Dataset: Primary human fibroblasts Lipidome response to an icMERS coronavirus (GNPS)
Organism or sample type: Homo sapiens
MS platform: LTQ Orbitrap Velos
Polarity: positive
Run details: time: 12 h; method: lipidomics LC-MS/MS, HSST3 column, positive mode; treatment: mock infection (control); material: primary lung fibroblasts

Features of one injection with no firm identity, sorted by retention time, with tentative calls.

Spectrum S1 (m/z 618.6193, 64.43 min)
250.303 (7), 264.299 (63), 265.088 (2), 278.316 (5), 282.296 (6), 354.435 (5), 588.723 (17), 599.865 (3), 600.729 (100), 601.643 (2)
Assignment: The ion is C41H80NO2+. This scan alone may not settle the call. Much of the strong signal is not assigned to this ion.

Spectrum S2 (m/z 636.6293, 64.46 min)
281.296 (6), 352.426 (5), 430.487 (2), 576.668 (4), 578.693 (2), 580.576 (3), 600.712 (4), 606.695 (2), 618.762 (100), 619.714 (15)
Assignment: Tentative composition C41H82NO3+.

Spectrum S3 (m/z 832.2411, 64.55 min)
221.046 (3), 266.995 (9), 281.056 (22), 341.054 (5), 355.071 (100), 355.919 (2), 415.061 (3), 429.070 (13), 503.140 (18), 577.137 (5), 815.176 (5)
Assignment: Likely siloxane background ion. This scan alone may not settle the call. Confidence 0.93.

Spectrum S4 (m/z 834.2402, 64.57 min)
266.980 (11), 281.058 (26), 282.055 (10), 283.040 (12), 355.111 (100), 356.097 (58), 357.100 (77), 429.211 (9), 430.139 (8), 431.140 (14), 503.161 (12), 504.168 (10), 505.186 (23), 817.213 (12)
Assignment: Tentative composition C38H44NO20+. This scan alone may not settle the call. Confidence 0.58.
Peak assignments: 355.111 = C27H15O+; 356.097 = C15H18NO9+; 429.211 = C21H33O9+; 431.140 = C15H27O14+; 503.161 = C18H31O16+; 505.186 = C29H29O8+

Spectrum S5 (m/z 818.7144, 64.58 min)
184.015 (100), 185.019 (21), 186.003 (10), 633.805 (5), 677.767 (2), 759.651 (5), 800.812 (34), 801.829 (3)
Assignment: Tentative composition C46H97N3O6P+. This scan alone may not settle the call. Confidence 0.70.

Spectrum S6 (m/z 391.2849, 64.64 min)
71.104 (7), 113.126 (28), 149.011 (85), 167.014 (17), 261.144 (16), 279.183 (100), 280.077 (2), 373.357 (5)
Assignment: Tentative composition C24H39O4+. This scan alone may not settle the call. Much of the strong signal is not assigned to this ion.

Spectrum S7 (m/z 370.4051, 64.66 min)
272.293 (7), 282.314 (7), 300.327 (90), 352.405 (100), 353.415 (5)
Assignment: Tentative composition C24H52NO+.

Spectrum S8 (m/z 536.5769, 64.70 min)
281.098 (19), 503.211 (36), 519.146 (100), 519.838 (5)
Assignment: Tentative composition C36H74NO+.
